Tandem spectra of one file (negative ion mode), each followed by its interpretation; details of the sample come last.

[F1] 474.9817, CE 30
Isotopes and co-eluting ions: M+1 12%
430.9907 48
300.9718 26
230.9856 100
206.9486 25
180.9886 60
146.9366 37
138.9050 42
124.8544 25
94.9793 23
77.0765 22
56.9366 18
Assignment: Reads as inorganic or metal-containing ion. Retention 56.6 min.

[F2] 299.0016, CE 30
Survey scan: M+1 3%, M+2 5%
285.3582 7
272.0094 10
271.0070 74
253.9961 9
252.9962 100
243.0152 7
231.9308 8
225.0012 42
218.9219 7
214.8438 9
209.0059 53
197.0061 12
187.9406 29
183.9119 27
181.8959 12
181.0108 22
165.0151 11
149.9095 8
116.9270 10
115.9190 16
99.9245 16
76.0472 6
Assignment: Precursor loses CO to 271.0070, CH2O2 to 252.9962, C2H2O3 to 225.0012. Retention 54.2 min.

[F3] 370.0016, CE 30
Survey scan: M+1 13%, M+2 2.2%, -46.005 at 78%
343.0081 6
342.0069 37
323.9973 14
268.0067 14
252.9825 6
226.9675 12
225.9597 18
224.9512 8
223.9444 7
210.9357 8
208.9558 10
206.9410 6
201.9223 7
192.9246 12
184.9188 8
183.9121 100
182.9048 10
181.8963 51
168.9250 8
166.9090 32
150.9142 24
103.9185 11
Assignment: Reads as inorganic or metal-containing ion. Retention 56.1 min.

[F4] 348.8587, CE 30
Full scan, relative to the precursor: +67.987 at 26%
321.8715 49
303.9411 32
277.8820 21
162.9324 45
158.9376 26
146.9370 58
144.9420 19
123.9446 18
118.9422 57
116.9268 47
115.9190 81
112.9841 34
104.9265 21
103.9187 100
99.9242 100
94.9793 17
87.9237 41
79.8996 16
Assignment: Reads as inorganic or metal-containing ion. Retention 54.3 min.

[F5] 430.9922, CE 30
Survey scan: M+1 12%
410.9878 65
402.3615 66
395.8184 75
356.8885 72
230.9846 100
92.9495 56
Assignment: Reads as inorganic or metal-containing ion. Retention 56.7 min.

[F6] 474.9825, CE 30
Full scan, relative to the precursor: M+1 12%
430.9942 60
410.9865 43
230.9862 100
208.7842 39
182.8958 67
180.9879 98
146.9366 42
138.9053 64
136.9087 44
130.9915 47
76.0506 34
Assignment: Reads as inorganic or metal-containing ion. Retention 54.9 min.

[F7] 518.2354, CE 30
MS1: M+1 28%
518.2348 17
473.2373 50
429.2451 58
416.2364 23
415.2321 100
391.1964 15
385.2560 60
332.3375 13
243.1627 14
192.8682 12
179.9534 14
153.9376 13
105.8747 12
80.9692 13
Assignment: Tentative formulas, best first: C29H35F3NO2S- 0.24. Retention 53.9 min.

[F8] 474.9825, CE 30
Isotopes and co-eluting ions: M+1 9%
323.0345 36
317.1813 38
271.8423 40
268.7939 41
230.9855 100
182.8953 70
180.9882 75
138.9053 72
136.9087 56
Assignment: Reads as inorganic or metal-containing ion. Retention 54.2 min.

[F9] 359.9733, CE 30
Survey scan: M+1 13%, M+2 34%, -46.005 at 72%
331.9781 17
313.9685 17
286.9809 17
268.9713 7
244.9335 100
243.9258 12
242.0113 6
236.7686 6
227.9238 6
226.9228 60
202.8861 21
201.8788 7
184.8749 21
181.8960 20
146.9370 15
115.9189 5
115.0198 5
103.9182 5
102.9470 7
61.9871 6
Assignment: Reads as inorganic or metal-containing ion. Retention 55.9 min.

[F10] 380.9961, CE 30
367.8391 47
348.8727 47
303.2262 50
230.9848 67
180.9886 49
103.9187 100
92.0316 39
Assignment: Reads as inorganic or metal-containing ion. Retention 53.8 min.

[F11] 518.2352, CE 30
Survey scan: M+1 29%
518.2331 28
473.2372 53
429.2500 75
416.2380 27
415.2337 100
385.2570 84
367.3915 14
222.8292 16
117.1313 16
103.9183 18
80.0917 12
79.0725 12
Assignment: Tentative formulas, best first: C29H35F3NO2S- 0.23. Retention 57.2 min.

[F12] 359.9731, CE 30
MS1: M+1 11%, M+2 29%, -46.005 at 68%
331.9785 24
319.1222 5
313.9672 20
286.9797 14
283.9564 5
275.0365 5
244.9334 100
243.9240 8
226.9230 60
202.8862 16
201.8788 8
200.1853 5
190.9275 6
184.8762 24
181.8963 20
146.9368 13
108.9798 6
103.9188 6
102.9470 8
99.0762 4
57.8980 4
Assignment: Reads as inorganic or metal-containing ion. Retention 56.8 min.

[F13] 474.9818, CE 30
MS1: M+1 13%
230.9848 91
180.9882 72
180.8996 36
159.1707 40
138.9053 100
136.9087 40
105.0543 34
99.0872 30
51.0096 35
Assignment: Reads as inorganic or metal-containing ion. Retention 52.8 min.

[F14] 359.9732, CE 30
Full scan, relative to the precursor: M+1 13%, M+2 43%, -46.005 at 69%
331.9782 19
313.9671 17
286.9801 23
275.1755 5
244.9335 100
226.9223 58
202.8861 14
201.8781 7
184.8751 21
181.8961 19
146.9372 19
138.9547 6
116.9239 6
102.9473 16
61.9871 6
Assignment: Reads as inorganic or metal-containing ion. Retention 52.6 min.

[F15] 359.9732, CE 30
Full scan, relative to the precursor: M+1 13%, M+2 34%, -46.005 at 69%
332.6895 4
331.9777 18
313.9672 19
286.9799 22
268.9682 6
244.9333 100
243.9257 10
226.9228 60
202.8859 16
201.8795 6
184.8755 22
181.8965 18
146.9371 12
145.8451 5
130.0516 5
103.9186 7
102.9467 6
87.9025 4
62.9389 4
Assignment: Reads as inorganic or metal-containing ion. Retention 55.1 min.

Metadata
Species named by the depositors: Reticulitermes speratus
Acquired on: Q Exactive
This injection: sex: male; tissue: Primary king midgut content; organism: Reticulitermes speratus; isolate: PKMC_MT548
